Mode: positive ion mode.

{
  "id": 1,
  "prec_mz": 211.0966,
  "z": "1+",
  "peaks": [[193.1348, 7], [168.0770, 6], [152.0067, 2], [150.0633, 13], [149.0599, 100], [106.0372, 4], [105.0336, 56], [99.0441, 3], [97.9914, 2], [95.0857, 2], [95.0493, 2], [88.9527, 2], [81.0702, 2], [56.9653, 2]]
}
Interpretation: Tentatively 2-(2-Hydroxyethoxy)ethyl benzoate, O=C(OCCOCCO)c1ccccc1 or a related isomer (C11H14O4, [M+H]+). Class: Benzene and substituted derivatives. RT = 96 s.
Annotated peaks: 105.0336 C7H5O+; 149.0599 C9H9O2+ loss of C2H6O2
Possible structures for C11H14O4 [M+H]+ (probability): 2-(2-Hydroxyethoxy)ethyl benzoate, O=C(OCCOCCO)c1ccccc1: 0.44; something else: 0.56

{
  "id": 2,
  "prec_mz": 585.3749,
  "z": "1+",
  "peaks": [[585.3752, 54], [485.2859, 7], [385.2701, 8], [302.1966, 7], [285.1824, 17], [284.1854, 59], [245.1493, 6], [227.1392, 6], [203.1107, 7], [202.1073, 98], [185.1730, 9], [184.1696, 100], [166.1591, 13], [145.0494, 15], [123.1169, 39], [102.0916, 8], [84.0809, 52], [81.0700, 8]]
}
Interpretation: C30H53N2O9+; most likely C30H52N2O9 as [M+H]+. No structure assigned. This scan alone may not settle the call. RT = 96 s.
Annotated peaks: 81.0700 C6H9+; 84.0809 C5H10N+; 102.0916 C5H12NO+; 123.1169 C9H15+; 145.0494 C6H9O4+; 166.1591 C11H20N+; 184.1696 C11H22NO+; 202.1073 C9H16NO4+; 227.1392 C11H19N2O3+; 245.1493 C11H21N2O4+; 284.1854 C15H26NO4+; 285.1824 C14H25N2O4+; 302.1966 C15H28NO5+; 385.2701 C20H37N2O5+; 485.2859 C24H41N2O8+; 585.3752 C30H53N2O9+ (precursor)
Possible structures for C30H52N2O9 [M+H]+ (probability): CC1(C)CC(O)CC(C)(C)N1CCOC(=O)CCC(=O)OC1CC(C)(C)N(CCOC(=O)CCC(=O)O)C(C)(C)C1 (in silico): 0.10; something else: 0.90

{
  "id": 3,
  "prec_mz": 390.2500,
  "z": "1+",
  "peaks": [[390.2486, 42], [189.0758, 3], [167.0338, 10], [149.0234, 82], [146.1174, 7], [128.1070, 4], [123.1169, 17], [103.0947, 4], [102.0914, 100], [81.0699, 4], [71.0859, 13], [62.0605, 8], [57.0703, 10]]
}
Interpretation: C19H36NO7+; most likely C19H35NO7 as [M+H]+. No structure assigned. RT = 97 s.
Annotated peaks: 57.0703 C4H9+; 62.0605 C2H8NO+; 71.0859 C5H11+; 102.0914 C5H12NO+; 123.1169 C9H15+; 128.1070 C7H14NO+; 146.1174 C7H16NO2+; 149.0234 C8H5O3+; 167.0338 C8H7O4+; 390.2486 C19H36NO7+ (precursor)
Possible structures for C19H35NO7 [M+H]+ (probability): CC1(C)CC(OC(=O)CCC(=O)OCCOCCO)CC(C)(C)N1CCO (in silico): 0.16; something else: 0.84

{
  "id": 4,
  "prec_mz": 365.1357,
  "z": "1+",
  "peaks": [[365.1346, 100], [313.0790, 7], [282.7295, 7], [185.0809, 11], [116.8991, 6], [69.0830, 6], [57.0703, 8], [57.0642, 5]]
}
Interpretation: Composition C20H22NaO5+; not identified further. This ion alone may not settle the call. RT = 97 s

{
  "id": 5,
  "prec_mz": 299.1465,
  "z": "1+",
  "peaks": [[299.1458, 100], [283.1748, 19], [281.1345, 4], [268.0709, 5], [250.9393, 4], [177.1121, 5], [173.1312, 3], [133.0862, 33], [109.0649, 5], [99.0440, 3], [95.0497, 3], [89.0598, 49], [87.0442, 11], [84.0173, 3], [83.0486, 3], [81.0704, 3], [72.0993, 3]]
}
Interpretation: C13H24NaO6+; most likely C13H24O6 as [M+Na]+. No structure assigned. This scan alone may not settle the call. RT = 99 s.
Annotated peaks: 81.0704 C6H9+; 83.0486 C5H7O+; 87.0442 C4H7O2+; 89.0598 C4H9O2+; 95.0497 C6H7O+; 99.0440 C5H7O2+; 109.0649 C7H9O+; 133.0862 C6H13O3+; 177.1121 C8H17O4+; 281.1345 C13H22NaO5+ loss of H2O; 299.1458 C13H24NaO6+ (precursor)

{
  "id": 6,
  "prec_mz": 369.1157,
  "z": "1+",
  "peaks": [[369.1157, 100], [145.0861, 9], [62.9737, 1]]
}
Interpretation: C15H22NaO9+; most likely C15H22O9 as [M+Na]+. No structure assigned. This scan alone may not settle the call. RT = 99 s.
Annotated peaks: 145.0861 C7H13O3+; 369.1157 C15H22NaO9+ (precursor)

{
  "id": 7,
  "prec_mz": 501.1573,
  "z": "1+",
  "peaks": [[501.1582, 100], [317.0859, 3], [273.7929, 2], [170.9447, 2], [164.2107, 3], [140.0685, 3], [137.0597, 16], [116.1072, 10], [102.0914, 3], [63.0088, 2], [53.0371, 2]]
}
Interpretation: Composition C20H30NaO13+; not identified further. This scan alone may not settle the call. RT = 99 s

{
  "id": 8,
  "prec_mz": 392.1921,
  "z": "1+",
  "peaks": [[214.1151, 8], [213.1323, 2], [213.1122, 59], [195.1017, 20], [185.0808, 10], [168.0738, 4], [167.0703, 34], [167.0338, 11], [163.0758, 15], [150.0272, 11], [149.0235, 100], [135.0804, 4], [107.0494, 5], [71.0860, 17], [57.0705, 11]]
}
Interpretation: Tentatively Dihydrosyringin, COc1cc(CCCO)cc(OC)c1OC1OC(CO)C(O)C(O)C1O or a related isomer (C17H26O9, [M+NH4]+). RT = 100 s.
Annotated peaks: 57.0705 C4H9+; 71.0860 C5H11+; 107.0494 C7H7O+; 135.0804 C9H11O+; 149.0235 C8H5O3+; 163.0758 C10H11O2+; 167.0338 C8H7O4+; 167.0703 C9H11O3+; 185.0808 C9H13O4+; 195.1017 C11H15O3+; 213.1122 C11H17O4+
Possible structures for C17H26O9 [M+NH4]+ (probability): Dihydrosyringin, COc1cc(CCCO)cc(OC)c1OC1OC(CO)C(O)C(O)C1O: 0.34; something else: 0.66

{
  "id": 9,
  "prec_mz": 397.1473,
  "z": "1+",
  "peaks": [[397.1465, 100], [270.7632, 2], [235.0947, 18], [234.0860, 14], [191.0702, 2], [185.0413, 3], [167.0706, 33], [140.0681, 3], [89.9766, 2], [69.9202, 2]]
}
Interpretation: Tentatively Dihydrosyringin, COc1cc(CCCO)cc(OC)c1OC1OC(CO)C(O)C(O)C1O or a related isomer (C17H26O9, [M+Na]+). RT = 101 s.
Annotated peaks: 167.0706 C9H11O3+; 185.0413 C6H10NaO5+; 191.0702 C11H11O3+; 234.0860 C11H15NaO4+•; 235.0947 C11H16NaO4+; 397.1465 C17H26NaO9+ (precursor)
Possible structures for C17H26O9 [M+Na]+ (probability): Dihydrosyringin, COc1cc(CCCO)cc(OC)c1OC1OC(CO)C(O)C(O)C1O: 0.41; something else: 0.59

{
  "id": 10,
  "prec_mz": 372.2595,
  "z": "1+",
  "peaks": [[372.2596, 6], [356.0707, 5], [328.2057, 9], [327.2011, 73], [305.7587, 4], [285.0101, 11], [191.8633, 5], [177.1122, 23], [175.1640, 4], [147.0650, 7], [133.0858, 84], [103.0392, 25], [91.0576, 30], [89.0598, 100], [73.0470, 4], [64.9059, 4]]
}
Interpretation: C16H38NO8+; most likely C16H34O8 as [M+NH4]+. No structure assigned. Class: Organooxygen compounds. RT = 103 s.
Annotated peaks: 89.0598 C4H9O2+; 103.0392 C4H7O3+; 133.0858 C6H13O3+; 147.0650 C6H11O4+; 177.1122 C8H17O4+; 327.2011 C14H31O8+ loss of C2H7N; 372.2596 C16H38NO8+ (precursor)
Possible structures for C16H34O8 [M+NH4]+ (probability): CCOCCOCCOCCOCCOCCOCCOCCO: 0.30; CCC(O)COCCOCCOCCOCCOCCOCCO: 0.05; something else: 0.65

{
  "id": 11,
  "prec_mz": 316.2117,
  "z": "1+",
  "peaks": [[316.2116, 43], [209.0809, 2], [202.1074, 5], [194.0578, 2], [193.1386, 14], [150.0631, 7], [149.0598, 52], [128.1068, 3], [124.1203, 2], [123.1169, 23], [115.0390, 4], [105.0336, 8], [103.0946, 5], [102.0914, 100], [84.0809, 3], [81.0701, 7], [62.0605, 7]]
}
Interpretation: Tentatively COC(=O)CCC(=O)OCCN1C(C)(C)CC(O)CC1(C)C or a related isomer (C16H29NO5, [M+H]+). This scan alone may not settle the call. RT = 103 s.
Annotated peaks: 62.0605 C2H8NO+; 81.0701 C6H9+; 102.0914 C5H12NO+; 105.0336 C7H5O+; 123.1169 C9H15+; 149.0598 C9H9O2+; 202.1074 C9H16NO4+; 316.2116 C16H30NO5+ (precursor)
Possible structures for C16H29NO5 [M+H]+ (probability): COC(=O)CCC(=O)OCCN1C(C)(C)CC(O)CC1(C)C: 0.36; C=C(CC(=O)OC)OOCCN1C(C)(C)CC(O)CC1(C)C: 0.04; something else: 0.60

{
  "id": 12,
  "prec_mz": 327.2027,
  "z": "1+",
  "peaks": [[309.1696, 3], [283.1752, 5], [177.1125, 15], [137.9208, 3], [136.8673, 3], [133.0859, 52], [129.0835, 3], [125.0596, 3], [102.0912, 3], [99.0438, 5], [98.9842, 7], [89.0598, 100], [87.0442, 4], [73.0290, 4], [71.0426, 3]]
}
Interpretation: Tentatively heptaethylene glycol, OCCOCCOCCOCCOCCOCCOCCO (C14H30O8, [M+H]+). Class: Organooxygen compounds. RT = 103 s.
Annotated peaks: 87.0442 C4H7O2+; 89.0598 C4H9O2+; 99.0438 C5H7O2+; 133.0859 C6H13O3+; 177.1125 C8H17O4+; 283.1752 C12H27O7+ loss of C2H4O
Possible structures for C14H30O8 [M+H]+ (probability): heptaethylene glycol, OCCOCCOCCOCCOCCOCCOCCO: 0.58; something else: 0.42

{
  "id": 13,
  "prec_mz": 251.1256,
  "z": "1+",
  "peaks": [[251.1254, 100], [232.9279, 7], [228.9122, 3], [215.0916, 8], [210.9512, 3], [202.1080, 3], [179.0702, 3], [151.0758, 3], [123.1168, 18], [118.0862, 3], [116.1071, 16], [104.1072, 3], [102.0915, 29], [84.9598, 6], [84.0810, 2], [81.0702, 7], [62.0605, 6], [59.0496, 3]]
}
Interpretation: Best ion formula, uncertain: C12H20NaO4+. This scan alone may not settle the call. RT = 105 s

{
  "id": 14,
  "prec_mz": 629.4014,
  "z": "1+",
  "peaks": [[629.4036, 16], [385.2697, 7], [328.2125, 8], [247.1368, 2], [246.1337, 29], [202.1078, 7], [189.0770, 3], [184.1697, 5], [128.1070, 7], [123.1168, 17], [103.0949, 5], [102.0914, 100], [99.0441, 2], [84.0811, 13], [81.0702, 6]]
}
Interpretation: Best ion formula, uncertain: C32H57N2O10+. RT = 105 s.
Annotated peaks: 81.0702 C6H9+; 84.0811 C5H10N+; 102.0914 C5H12NO+; 123.1168 C9H15+; 128.1070 C7H14NO+; 184.1697 C11H22NO+; 202.1078 C9H16NO4+; 246.1337 C11H20NO5+; 328.2125 C17H30NO5+; 385.2697 C20H37N2O5+; 629.4036 C32H57N2O10+ (precursor)
Possible structures for C32H56N2O10 [M+H]+ (probability): CC1(C)CC(OC(=O)CCC(=O)OCCOC(=O)CCC(=O)OC2CC(C)(C)N(CCO)C(C)(C)C2)CC(C)(C)N1CCO (in silico): 0.14; something else: 0.86

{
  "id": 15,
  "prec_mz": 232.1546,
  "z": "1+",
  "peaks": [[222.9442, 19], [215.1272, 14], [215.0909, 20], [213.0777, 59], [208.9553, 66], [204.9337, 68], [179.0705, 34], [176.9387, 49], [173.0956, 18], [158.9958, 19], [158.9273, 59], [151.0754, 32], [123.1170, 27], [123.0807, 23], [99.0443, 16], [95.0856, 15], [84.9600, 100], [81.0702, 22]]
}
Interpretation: Best ion formula, uncertain: C11H22NO4+. Much of the strong signal is not assigned to this ion. RT = 105 s

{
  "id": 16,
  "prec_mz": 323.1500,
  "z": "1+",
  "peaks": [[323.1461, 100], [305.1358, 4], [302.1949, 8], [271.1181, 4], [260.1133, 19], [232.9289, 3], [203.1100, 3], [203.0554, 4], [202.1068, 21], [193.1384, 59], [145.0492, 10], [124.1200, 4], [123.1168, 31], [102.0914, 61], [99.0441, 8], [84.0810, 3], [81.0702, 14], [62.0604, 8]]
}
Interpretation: Fragments with one fitting formula: 123.1168 C9H15+, 84.0810 C5H10N+, 81.0702 C6H9+, 62.0604 C2H8NO+. Formula: undetermined. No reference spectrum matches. RT = 106 s

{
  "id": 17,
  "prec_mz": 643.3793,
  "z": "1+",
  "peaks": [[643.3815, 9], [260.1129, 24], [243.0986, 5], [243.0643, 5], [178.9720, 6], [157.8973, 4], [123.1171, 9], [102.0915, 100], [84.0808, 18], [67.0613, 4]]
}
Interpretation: Fragments with one fitting formula: 123.1171 C9H15+, 84.0808 C5H10N+. Formula: undetermined. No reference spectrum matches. RT = 107 s

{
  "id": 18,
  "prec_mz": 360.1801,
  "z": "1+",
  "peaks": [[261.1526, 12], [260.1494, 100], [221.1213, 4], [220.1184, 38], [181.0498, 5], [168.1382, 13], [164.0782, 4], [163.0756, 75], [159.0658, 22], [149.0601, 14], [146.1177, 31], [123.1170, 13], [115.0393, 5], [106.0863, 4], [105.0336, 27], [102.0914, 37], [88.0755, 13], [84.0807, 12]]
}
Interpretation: Best ion formula, uncertain: C20H26NO5+. Class: Benzene and substituted derivatives. RT = 108 s.
Annotated peaks: 105.0336 C7H5O+; 115.0393 C5H7O3+; 123.1170 C9H15+; 149.0601 C9H9O2+; 159.0658 C7H11O4+; 163.0756 C10H11O2+; 168.1382 C10H18NO+; 181.0498 C9H9O4+; 220.1184 C9H18NO5+; 260.1494 C12H22NO5+

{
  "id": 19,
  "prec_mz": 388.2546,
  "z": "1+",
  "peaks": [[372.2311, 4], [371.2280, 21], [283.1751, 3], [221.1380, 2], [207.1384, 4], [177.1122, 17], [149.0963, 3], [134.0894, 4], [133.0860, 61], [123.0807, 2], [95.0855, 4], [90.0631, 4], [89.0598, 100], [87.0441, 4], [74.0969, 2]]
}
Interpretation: Likely Octaethylene glycol, OCCOCCOCCOCCOCCOCCOCCOCCO (C16H34O9, [M+NH4]+). Class: Organooxygen compounds. RT = 109 s.
Annotated peaks: 87.0441 C4H7O2+; 89.0598 C4H9O2+ (piece *CCOCCO); 133.0860 C6H13O3+ (piece *CCOCCOCCO); 177.1122 C8H17O4+ (piece *CCOCCOCCOCCO); 371.2280 C16H35O9+ loss of NH3
Possible structures for C16H34O9 [M+NH4]+ (probability): Octaethylene glycol, OCCOCCOCCOCCOCCOCCOCCOCCO: 0.89; something else: 0.11

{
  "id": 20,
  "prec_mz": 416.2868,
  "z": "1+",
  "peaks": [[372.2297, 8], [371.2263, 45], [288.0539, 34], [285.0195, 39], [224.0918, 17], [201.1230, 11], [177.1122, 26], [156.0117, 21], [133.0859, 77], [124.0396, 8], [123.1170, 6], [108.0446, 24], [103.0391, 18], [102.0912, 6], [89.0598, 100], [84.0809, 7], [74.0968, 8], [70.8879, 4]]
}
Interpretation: Best ion formula, uncertain: C18H42NO9+. This scan alone may not settle the call. RT = 109 s.
Annotated peaks: 89.0598 C4H9O2+; 103.0391 C4H7O3+; 123.1170 C9H15+; 133.0859 C6H13O3+; 177.1122 C8H17O4+; 371.2263 C16H35O9+ loss of C2H7N

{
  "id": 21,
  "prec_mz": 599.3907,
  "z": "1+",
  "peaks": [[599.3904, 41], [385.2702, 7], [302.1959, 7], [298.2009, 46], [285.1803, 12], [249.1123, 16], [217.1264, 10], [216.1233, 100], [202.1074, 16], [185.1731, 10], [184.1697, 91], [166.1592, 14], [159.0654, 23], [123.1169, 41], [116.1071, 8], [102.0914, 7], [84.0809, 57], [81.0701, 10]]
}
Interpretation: Best ion formula, uncertain: C31H55N2O9+. RT = 109 s.
Annotated peaks: 81.0701 C6H9+; 84.0809 C5H10N+; 102.0914 C5H12NO+; 116.1071 C6H14NO+; 123.1169 C9H15+; 159.0654 C7H11O4+; 166.1592 C11H20N+; 184.1697 C11H22NO+; 202.1074 C9H16NO4+; 216.1233 C10H18NO4+; 249.1123 C14H17O4+; 285.1803 C14H25N2O4+; 298.2009 C16H28NO4+; 302.1959 C15H28NO5+; 385.2702 C20H37N2O5+; 599.3904 C31H55N2O9+ (precursor)

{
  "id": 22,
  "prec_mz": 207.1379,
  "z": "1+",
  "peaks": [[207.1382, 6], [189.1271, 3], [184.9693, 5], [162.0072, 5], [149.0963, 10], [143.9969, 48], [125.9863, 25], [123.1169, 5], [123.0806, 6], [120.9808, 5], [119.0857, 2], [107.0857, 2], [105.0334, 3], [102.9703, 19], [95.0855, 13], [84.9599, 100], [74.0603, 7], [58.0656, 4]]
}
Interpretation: Composition C13H19O2+; not identified further. This scan alone may not settle the call. Much of the strong signal is not assigned to this ion. RT = 109 s

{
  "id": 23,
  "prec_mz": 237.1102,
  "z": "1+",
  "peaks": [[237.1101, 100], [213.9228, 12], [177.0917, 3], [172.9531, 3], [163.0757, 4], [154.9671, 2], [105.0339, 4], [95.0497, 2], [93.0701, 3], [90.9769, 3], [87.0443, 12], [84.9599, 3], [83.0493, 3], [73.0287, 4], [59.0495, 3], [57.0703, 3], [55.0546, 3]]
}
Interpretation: Fragments with one fitting formula: 95.0497 C6H7O+, 93.0701 C7H9+, 87.0443 C4H7O2+, 73.0287 C3H5O2+, 59.0495 C3H7O+, 57.0703 C4H9+, 55.0546 C4H7+. Formula: undetermined. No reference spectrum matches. RT = 110 s

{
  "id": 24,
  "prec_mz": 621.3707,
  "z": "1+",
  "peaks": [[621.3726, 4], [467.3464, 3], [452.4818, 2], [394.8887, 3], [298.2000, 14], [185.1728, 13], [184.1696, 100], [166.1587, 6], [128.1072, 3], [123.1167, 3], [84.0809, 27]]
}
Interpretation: Fragments with one fitting formula: 166.1587 C11H20N+, 84.0809 C5H10N+. Formula: undetermined. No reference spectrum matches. RT = 110 s

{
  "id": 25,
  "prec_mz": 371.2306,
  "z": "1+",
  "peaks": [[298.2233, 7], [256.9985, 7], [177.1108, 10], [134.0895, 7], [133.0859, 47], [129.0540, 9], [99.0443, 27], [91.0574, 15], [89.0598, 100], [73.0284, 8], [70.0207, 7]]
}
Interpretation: Likely Octaethylene glycol, OCCOCCOCCOCCOCCOCCOCCOCCO (C16H34O9, [M+H]+). Class: Organooxygen compounds. RT = 110 s.
Annotated peaks: 73.0284 C3H5O2+; 89.0598 C4H9O2+ (piece *CCOCCO); 99.0443 C5H7O2+; 129.0540 C6H9O3+; 133.0859 C6H13O3+ (piece *CCOCCOCCO)
Possible structures for C16H34O9 [M+H]+ (probability): Octaethylene glycol, OCCOCCOCCOCCOCCOCCOCCOCCO: 0.87; something else: 0.13

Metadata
MS platform: Q Exactive
Study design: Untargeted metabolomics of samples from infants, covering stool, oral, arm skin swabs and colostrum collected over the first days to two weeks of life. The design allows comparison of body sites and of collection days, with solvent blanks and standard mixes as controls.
Run type: blank
Method: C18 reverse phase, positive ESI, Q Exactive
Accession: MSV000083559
